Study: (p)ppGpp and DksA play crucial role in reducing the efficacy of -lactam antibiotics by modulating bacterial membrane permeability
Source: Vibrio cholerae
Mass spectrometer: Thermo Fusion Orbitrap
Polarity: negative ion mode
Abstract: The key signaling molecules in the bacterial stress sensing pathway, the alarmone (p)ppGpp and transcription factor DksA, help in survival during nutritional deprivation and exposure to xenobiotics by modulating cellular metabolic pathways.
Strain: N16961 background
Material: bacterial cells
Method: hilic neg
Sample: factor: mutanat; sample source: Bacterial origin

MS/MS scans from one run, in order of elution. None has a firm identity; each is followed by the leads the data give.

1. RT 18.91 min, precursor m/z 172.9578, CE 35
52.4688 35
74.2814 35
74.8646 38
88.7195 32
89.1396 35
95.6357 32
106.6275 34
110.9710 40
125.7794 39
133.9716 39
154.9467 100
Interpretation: Reads as inorganic or metal-containing ion. This scan alone may not settle the call. (p = 0.78)

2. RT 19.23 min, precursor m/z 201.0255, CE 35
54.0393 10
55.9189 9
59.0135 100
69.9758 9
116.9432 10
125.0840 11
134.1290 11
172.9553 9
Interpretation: Not annotated.

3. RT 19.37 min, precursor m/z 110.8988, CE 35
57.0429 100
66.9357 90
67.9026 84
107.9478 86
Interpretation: Reads as inorganic or metal-containing ion. (p = 0.65) The spectrum may be mixed.

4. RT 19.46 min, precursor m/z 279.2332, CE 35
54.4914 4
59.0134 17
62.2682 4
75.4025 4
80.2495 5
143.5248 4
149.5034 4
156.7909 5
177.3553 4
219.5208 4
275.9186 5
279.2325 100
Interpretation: Composition C18H31O2-; not identified further. This scan alone may not settle the call.

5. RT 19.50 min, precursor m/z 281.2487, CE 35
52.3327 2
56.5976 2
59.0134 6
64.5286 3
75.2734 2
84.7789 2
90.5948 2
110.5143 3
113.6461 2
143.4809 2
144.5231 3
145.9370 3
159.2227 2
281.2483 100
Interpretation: Composition C18H33O2-; not identified further. This scan alone may not settle the call.

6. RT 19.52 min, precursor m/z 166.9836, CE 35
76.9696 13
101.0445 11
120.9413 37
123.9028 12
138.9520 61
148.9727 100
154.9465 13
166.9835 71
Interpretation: Reads as inorganic or metal-containing ion. (p = 0.80)

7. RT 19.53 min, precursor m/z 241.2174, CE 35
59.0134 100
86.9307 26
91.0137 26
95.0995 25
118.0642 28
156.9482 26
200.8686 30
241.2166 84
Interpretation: Composition C15H29O2-; not identified further.

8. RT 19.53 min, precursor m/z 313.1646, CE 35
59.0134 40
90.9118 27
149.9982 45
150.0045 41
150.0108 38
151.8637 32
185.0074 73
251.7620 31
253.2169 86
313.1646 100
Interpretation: Ion formula probably C17H27O3S-. The selected precursor is its M+2 isotope peak.
